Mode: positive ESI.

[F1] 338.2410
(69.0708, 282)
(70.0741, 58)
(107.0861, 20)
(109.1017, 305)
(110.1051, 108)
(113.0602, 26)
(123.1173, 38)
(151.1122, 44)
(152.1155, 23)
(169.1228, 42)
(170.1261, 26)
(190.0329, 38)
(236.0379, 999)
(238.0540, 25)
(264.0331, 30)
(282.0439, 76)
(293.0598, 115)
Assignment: Small ions: 109.1017 C8H13+, 69.0708 C5H9+. No formula scored well. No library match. tR 12.7 min.

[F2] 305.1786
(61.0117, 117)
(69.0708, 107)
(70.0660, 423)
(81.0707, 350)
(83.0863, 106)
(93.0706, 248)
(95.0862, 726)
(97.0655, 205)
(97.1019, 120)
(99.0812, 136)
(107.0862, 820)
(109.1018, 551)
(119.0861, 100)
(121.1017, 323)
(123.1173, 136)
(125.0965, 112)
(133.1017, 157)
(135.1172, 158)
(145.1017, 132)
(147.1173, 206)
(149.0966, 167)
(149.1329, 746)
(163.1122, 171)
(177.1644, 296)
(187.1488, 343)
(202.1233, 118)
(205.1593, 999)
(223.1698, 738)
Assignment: Small ions: 149.1329 C11H17+, 147.1173 C11H15+, 145.1017 C11H13+, 135.1172 C10H15+, 133.1017 C10H13+, 123.1173 C9H15+, 121.1017 C9H13+, 119.0861 C9H11+, 109.1018 C8H13+, 107.0862 C8H11+, 99.0812 C6H11O+, 97.1019 C7H13+, 97.0655 C6H9O+, 95.0862 C7H11+, 93.0706 C7H9+, 83.0863 C6H11+, 81.0707 C6H9+, 70.0660 C4H8N+, 69.0708 C5H9+. Formula candidates: C18H26ClN2+ 0.11. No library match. tR 12.8 min.

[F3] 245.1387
(69.0708, 52) C5H9+
(81.0707, 65) C6H9+
(85.0656, 518) C5H9O+
(86.0973, 51)
(93.0706, 115) C7H9+
(95.0863, 227) C7H11+
(97.0655, 77) C6H9O+
(101.0604, 76) C5H9O2+
(107.0862, 126) C8H11+
(109.1018, 76) C8H13+
(111.0812, 73) C7H11O+
(115.0396, 57) C5H7O3+
(121.1017, 245) C9H13+
(123.0810, 53) C8H11O+
(129.0552, 77) C6H9O3+
(135.1173, 530) C10H15+
(145.1017, 68) C11H13+
(153.1278, 999) C10H17O+ (loss of C2H4O4)
(157.0865, 193) C8H13O3+ (loss of C4H8O2)
(163.1122, 264) C11H15O+ (loss of CH6O4)
(163.1486, 121)
(171.1384, 54) C10H19O2+ (loss of C2H2O3)
(181.1229, 612) C11H17O2+ (loss of CH2O2 + H2O)
(191.1438, 118)
(209.1207, 87)
(209.1543, 665)
(227.1284, 77) C12H19O4+ (loss of H2O)
(227.1644, 179)
Assignment: C12H21O5+; most likely C12H20O5 as [M+H]+. No structure assigned. tR 12.8 min.

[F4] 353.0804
(55.0189, 68) C3H3O+
(81.0707, 27)
(93.0706, 22)
(95.0862, 25)
(107.0861, 25)
(109.1018, 31)
(114.0668, 96)
(121.1017, 23)
(159.1173, 23)
(178.0327, 41) C9H8NOS+
(190.0327, 57) C10H8NOS+
(217.0616, 48) C11H9N2O3+
(220.0435, 39)
(221.0385, 37)
(236.0380, 999) C11H10NO3S+
(237.0426, 25)
(238.0539, 44) C11H12NO3S+
(253.1960, 32)
(263.0493, 171) C12H11N2O3S+ (loss of C3H6O3)
(264.0325, 41)
(271.2062, 33)
(281.0602, 38)
(282.0440, 76) C12H12NO5S+ (loss of C3H5NO)
(293.0601, 341) C13H13N2O4S+ (loss of C2H4O2)
(299.2010, 42)
(335.0706, 87) C15H15N2O5S+ (loss of H2O)
(343.1661, 42)
(353.0805, 104) precursor
Assignment: Best ion formula, uncertain: C15H17N2O6S+. This scan alone may not settle the call. tR 12.7 min.

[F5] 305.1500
(67.0552, 114) C5H7+
(70.0660, 999) C4H8N+
(71.0501, 146) C4H7O+
(81.0707, 331) C6H9+
(83.0863, 76) C6H11+
(93.0706, 81) C7H9+
(95.0863, 444) C7H11+
(97.0655, 76) C6H9O+
(107.0862, 101) C8H11+
(109.1018, 382) C8H13+
(115.0759, 78) C6H11O2+
(119.0862, 74) C9H11+
(121.1017, 130) C9H13+
(123.1174, 195) C9H15+
(133.1016, 122) C10H13+
(135.1173, 154) C10H15+
(137.1330, 77) C10H17+
(147.1173, 88) C11H15+
(149.1329, 97) C11H17+
(151.1124, 82) C10H15O+
(202.1234, 538) C13H16NO+
(205.1595, 86) C14H21O+ (loss of C2N2O3)
(215.1801, 219)
(223.1700, 76)
(230.1181, 90) C14H16NO2+ (loss of C2H5NO2)
(233.1906, 126)
(251.2013, 402)
(269.2128, 75)
Assignment: C16H21N2O4+; most likely C16H20N2O4 as [M+H]+. No structure assigned. tR 12.8 min.

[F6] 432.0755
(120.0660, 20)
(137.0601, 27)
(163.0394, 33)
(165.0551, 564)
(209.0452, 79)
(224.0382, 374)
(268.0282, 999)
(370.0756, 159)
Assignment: Formula candidates: C20H18NO8S+ 0.86. If C20H18NO8S+: fragment formulas: 370.0756 C19H16NO5S+, 268.0282 C11H10NO5S+, 224.0382 C10H10NO3S+, 209.0452 C10H9O5+, 165.0551 C9H9O3+. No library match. tR 12.6 min.

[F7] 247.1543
(57.0345, 52) C3H5O+
(71.0864, 50) C5H11+
(75.0450, 53) C3H7O2+
(79.0551, 66) C6H7+
(81.0707, 118) C6H9+
(91.0550, 67) C7H7+
(93.0706, 85) C7H9+
(95.0863, 128) C7H11+
(99.0812, 77) C6H11O+
(105.0706, 134) C8H9+
(107.0862, 159) C8H11+
(119.0861, 74) C9H11+
(121.1018, 63) C9H13+
(123.1174, 113) C9H15+
(131.0860, 50) C10H11+
(133.1017, 51) C10H13+
(147.1173, 490) C11H15+
(165.1280, 440) C11H17O+ (loss of CH6O4)
(175.1124, 111) C12H15O+ (loss of H8O4)
(183.1176, 49)
(183.1387, 101) C11H19O2+ (loss of CH2O2 + H2O)
(193.1230, 234) C12H17O2+ (loss of 3 H2O)
(194.1263, 52)
(201.1282, 63)
(211.1333, 114) C12H19O3+ (loss of 2 H2O)
(217.1230, 999)
(229.1227, 112)
(229.1443, 225) C12H21O4+ (loss of H2O)
Assignment: C12H23O5+; most likely C12H22O5 as [M+H]+. No structure assigned. tR 12.7 min.

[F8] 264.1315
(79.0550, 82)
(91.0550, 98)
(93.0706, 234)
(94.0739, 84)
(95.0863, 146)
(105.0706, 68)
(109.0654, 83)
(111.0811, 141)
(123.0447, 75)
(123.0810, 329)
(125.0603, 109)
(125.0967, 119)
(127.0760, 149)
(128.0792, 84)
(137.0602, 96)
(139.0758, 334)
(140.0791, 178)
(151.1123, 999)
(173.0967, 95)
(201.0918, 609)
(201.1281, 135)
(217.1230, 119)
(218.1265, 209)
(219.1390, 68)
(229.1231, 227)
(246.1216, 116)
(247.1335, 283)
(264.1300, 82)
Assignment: Losses from the precursor: H2O to 246.1216, CH2O2 to 218.1265. Small ions: 111.0811 C7H11O+, 109.0654 C7H9O+, 105.0706 C8H9+, 95.0863 C7H11+, 93.0706 C7H9+, 91.0550 C7H7+, 79.0550 C6H7+. No formula scored well. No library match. tR 12.9 min.

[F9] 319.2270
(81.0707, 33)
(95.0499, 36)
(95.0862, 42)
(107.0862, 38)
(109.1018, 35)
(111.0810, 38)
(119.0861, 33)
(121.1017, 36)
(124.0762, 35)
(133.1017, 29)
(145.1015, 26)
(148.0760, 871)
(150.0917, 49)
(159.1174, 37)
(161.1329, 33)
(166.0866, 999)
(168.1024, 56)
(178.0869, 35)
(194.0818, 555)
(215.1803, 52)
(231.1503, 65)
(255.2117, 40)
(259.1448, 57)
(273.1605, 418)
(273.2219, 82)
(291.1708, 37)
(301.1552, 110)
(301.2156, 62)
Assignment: Ion formula C20H31O3+; adduct and structure open. This scan alone may not settle the call. Much of the strong signal is not assigned to this ion. tR 12.7 min.

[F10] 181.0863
(79.0551, 124) C6H7+
(81.0707, 71) C6H9+
(91.0550, 318) C7H7+ (loss of C3H6O3)
(93.0706, 174) C7H9+ (loss of C3H4O3)
(95.0498, 46) C6H7O+ (loss of C4H6O2)
(95.0863, 41) C7H11+ (loss of C3H2O3)
(107.0498, 71) C7H7O+ (loss of C3H6O2)
(107.0862, 164) C8H11+ (loss of C2H2O3)
(111.0449, 38)
(117.0705, 171) C9H9+ (loss of CH2O2 + H2O)
(119.0862, 38)
(121.0483, 54)
(121.0655, 119) C8H9O+ (loss of C2H4O2)
(121.1018, 340)
(123.0811, 240) C8H11O+ (loss of C2H2O2)
(125.0604, 37)
(135.0449, 48) C8H7O2+ (loss of C2H6O)
(135.0809, 524) C9H11O+ (loss of CH2O2)
(135.1173, 112)
(137.0604, 79) C8H9O2+ (loss of C2H4O)
(139.0394, 50) C7H7O3+ (loss of C3H6)
(139.0757, 42) C8H11O2+ (loss of C2H2O)
(145.1019, 55)
(149.0239, 37)
(163.0395, 999)
(163.0759, 155) C10H11O2+ (loss of H2O)
(163.1123, 141)
(181.0865, 139) precursor
Assignment: Ion formula C10H13O3+; adduct and structure open. tR 12.6 min.

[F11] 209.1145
(69.0344, 130) C4H5O+
(69.0709, 106) C5H9+
(81.0707, 104) C6H9+
(93.0707, 138) C7H9+
(95.0863, 144) C7H11+
(97.0655, 123) C6H9O+
(107.0863, 192) C8H11+
(109.0655, 248) C7H9O+
(109.1018, 134) C8H13+
(121.0654, 97) C8H9O+ (loss of C2H9NaO2)
(121.1018, 243) C9H13+ (loss of CH5NaO3)
(123.0810, 147) C8H11O+ (loss of C2H7NaO2)
(131.0862, 121) C10H11+ (loss of H7NaO3)
(133.1018, 128) C10H13+ (loss of H5NaO3)
(135.0810, 239) C9H11O+ (loss of CH7NaO2)
(135.1172, 175) C10H15+ (loss of H3NaO3)
(145.1016, 156)
(149.0604, 127)
(149.0967, 269) C10H13O+ (loss of H5NaO2)
(151.1124, 132) C10H15O+ (loss of H3NaO2)
(153.0916, 90) C9H13O2+ (loss of CH5NaO)
(163.1123, 237)
(167.1074, 172) C10H15O2+ (loss of H3NaO)
(173.1329, 116)
(191.0712, 268)
(191.1054, 999) C10H16NaO2+ (loss of H2O)
(191.1431, 178)
(209.1166, 525) precursor
Assignment: C10H18NaO3+; most likely C10H18O3 as [M+Na]+. No structure assigned. Another ion of the same compound would help confirm this. tR 12.8 min.

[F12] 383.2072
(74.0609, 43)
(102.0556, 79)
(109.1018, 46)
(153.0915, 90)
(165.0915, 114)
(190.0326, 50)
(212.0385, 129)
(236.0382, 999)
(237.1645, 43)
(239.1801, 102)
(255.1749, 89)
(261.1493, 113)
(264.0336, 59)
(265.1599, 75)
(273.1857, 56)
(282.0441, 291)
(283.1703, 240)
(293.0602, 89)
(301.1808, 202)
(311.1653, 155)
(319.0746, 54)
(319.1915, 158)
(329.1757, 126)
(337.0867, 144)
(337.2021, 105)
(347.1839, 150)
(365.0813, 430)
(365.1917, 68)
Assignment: Best ion formula, uncertain: C20H31O7+. Much of the strong signal is not assigned to this ion. tR 12.9 min.

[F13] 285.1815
(70.0660, 999) C4H8N+
(71.0865, 43) C5H11+
(81.0707, 25)
(93.0706, 22)
(95.0501, 20)
(95.0861, 31)
(97.0656, 29)
(99.0811, 38)
(107.0863, 23)
(109.0654, 22)
(109.1019, 22)
(116.0712, 30)
(121.0292, 28)
(121.0654, 41) C8H9O+
(121.1019, 27)
(123.0810, 32)
(133.1015, 28)
(147.1171, 21)
(168.1389, 338) C10H18NO+
(175.1124, 22)
(187.1087, 49) C8H15N2O3+ (loss of C6H10O)
(196.1341, 107) C11H18NO2+ (loss of C3H7NO2)
(199.0969, 21)
(203.1075, 33)
(221.1180, 29)
(231.1025, 24)
Assignment: C14H25N2O4+; most likely C14H24N2O4 as [M+H]+. No structure assigned. tR 12.6 min.

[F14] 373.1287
(73.0477, 92)
(74.0246, 178)
(81.0707, 132) C6H9+
(91.0585, 115)
(93.0706, 74) C7H9+
(95.0499, 84) C6H7O+
(95.0862, 104) C7H11+
(97.0655, 58) C6H9O+
(107.0862, 87) C8H11+
(109.0655, 118) C7H9O+
(109.1018, 122) C8H13+
(121.1018, 100) C9H13+
(123.1173, 95) C9H15+
(133.1016, 66) C10H13+
(135.1173, 72) C10H15+
(137.0602, 999) C8H9O2+
(146.0605, 133)
(147.1174, 61) C11H15+
(191.0710, 101) C11H11O3+
(219.0658, 469) C12H11O4+
(285.1131, 59) C17H17O4+ (loss of C3H4O3)
(287.0082, 83)
(308.2593, 118)
(309.1145, 57) C19H17O4+ (loss of CH2O2 + H2O)
(327.1237, 562) C19H19O5+ (loss of CH2O2)
(337.1081, 158) C20H17O5+ (loss of 2 H2O)
(355.1194, 129) C20H19O6+ (loss of H2O)
(355.2654, 63)
Assignment: C20H21O7+; most likely C20H20O7 as [M+H]+. No structure assigned. tR 12.8 min.

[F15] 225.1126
(93.0706, 231) C7H9+
(95.0863, 200) C7H11+
(105.0705, 199) C8H9+
(107.0862, 240) C8H11+
(109.0655, 239) C7H9O+
(109.1018, 232) C8H13+
(111.0558, 230)
(119.0861, 401) C9H11+
(121.1016, 154) C9H13+
(123.0810, 439) C8H11O+
(133.1017, 342) C10H13+ (loss of C2H4O4)
(137.0966, 324) C9H13O+ (loss of C3H4O3)
(147.0806, 157) C10H11O+ (loss of C2H6O3)
(147.1174, 211) C11H15+ (loss of CH2O4)
(149.0966, 312) C10H13O+ (loss of C2H4O3)
(151.0759, 253) C9H11O2+ (loss of C3H6O2)
(161.0966, 439) C11H13O+ (loss of CH2O2 + H2O)
(161.1328, 200)
(165.0552, 999) C9H9O3+ (loss of C3H8O)
(165.0915, 464) C10H13O2+ (loss of C2H4O2)
(167.0709, 283) C9H11O3+ (loss of C3H6O)
(179.1069, 539) C11H15O2+ (loss of CH2O2)
(181.1346, 275)
(189.0918, 186) C12H13O2+ (loss of 2 H2O)
(189.1280, 375)
(207.0659, 608)
(207.1013, 237)
(207.1386, 714)
Assignment: C12H17O4+; most likely C12H16O4 as [M+H]+. No structure assigned. tR 12.9 min.

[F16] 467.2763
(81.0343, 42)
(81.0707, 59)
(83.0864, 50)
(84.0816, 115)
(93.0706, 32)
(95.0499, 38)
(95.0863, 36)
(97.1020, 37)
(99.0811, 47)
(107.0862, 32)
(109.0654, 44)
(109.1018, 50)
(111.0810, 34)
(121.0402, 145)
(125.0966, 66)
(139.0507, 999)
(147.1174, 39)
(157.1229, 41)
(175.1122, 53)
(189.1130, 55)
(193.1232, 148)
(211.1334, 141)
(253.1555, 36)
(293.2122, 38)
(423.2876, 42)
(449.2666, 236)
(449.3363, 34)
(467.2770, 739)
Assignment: Losses from the precursor: H2O to 449.2666. Formula candidates: C24H39N2O7+ 0.84. If C24H39N2O7+: main product ions: 449.2666 C24H37N2O6+, 423.2876 C23H39N2O5+, 211.1334 C12H19O3+, 193.1232 C12H17O2+, 189.1130 C9H17O4+, 175.1122 C12H15O+, 157.1229 C9H17O2+, 139.0507 C6H7N2O2+, 125.0966 C8H13O+, 121.0402 C6H5N2O+, 109.1018 C8H13+, 109.0654 C7H9O+, 99.0811 C6H11O+, 84.0816 C5H10N+, 83.0864 C6H11+, 81.0707 C6H9+, 81.0343 C5H5O+. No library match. tR 12.9 min.

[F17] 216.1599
(69.0708, 74) C5H9+
(81.0708, 54) C6H9+
(83.0499, 39)
(89.0605, 72)
(93.0705, 39)
(95.0864, 61) C7H11+
(97.0656, 50) C6H9O+
(99.0811, 60) C6H11O+
(101.0604, 48) C5H9O2+
(106.0660, 56) C7H8N+
(107.0862, 49) C8H11+
(111.0448, 223) C6H7O2+
(111.1175, 58) C8H15+
(129.0554, 50) C6H9O3+ (loss of C5H13N)
(135.0813, 72) C9H11O+ (loss of C2H11NO2)
(135.1173, 183) C10H15+ (loss of CH7NO3)
(152.1439, 130) C10H18N+ (loss of CH2O2 + H2O)
(153.1279, 116) C10H17O+ (loss of CH5NO2)
(155.0708, 317)
(163.0758, 74)
(163.1124, 59) C11H15O+ (loss of 2 H2O + NH3)
(170.1547, 108) C10H20NO+ (loss of CH2O2)
(173.0815, 437)
(180.1389, 91) C11H18NO+ (loss of 2 H2O)
(181.1225, 37)
(198.1496, 999) C11H20NO2+ (loss of H2O)
(199.0974, 62)
(199.1339, 34)
Assignment: C11H22NO3+; most likely C11H21NO3 as [M+H]+. No structure assigned. tR 12.9 min.

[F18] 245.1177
(67.0552, 77) C5H7+
(81.0707, 49) C6H9+
(83.0500, 48) C5H7O+
(91.0549, 40) C7H7+
(93.0706, 45) C7H9+
(95.0863, 49) C7H11+
(97.0655, 44) C6H9O+
(105.0705, 41) C8H9+
(107.0861, 42) C8H11+
(109.1018, 165) C8H13+
(111.0446, 426) C6H7O2+
(111.0809, 78) C7H11O+
(121.1017, 145) C9H13+
(131.0860, 50) C10H11+
(135.0445, 211) C8H7O2+
(135.1173, 144)
(145.1016, 100) C11H13+
(147.1173, 66) C11H15+ (loss of C4H2O3)
(149.0965, 67) C10H13O+ (loss of C5H4O2)
(153.1278, 218)
(155.0859, 61) C12H11+ (loss of C3H6O3)
(163.1122, 663) C11H15O+ (loss of C4H2O2)
(173.0967, 123) C12H13O+ (loss of C3H4O2)
(181.1228, 999)
(191.1072, 804) C12H15O2+ (loss of C3H2O)
(209.1179, 231)
(227.1075, 46) C15H15O2+ (loss of H2O)
(227.1281, 387)
Assignment: Ion formula C15H17O3+; adduct and structure open. tR 12.9 min.

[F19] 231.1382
(67.0543, 94) C5H7+
(71.0492, 117) C4H7O+
(79.0551, 140) C6H7+
(81.0699, 136) C6H9+
(91.0550, 121) C7H7+
(93.0707, 132) C7H9+
(95.0863, 158) C7H11+
(105.0706, 143) C8H9+
(107.0862, 366) C8H11+
(109.1018, 468) C8H13+
(117.0705, 148) C9H9+
(119.0861, 151) C9H11+
(121.1017, 219) C9H13+
(130.0657, 124)
(131.0861, 143) C10H11+
(135.0446, 102) C8H7O2+ (loss of C7H12)
(135.1173, 107) C10H15+ (loss of C5H4O2)
(149.0603, 208) C9H9O2+ (loss of C6H10)
(157.1016, 108) C12H13+ (loss of C3H6O2)
(159.0923, 216)
(159.1173, 149) C12H15+ (loss of C3H4O2)
(177.1644, 151)
(185.0717, 999)
(185.1333, 259) C14H17+ (loss of CH2O2)
(195.1751, 179)
(203.1078, 95) C13H15O2+ (loss of C2H4)
(213.1290, 178) C15H17O+ (loss of H2O)
(231.1386, 405) precursor
Assignment: Ion formula C15H19O2+; adduct and structure open. tR 12.8 min.

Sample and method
Source: Mus musculus
Instrument: Q-Exactive
Study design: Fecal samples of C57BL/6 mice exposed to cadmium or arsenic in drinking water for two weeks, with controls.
Material: feces
Time: 2 weeks exposure
Method: nanoLC Q-Exactive positive DDA
Medium: drinking water
Strain: C57BL/6
Dataset: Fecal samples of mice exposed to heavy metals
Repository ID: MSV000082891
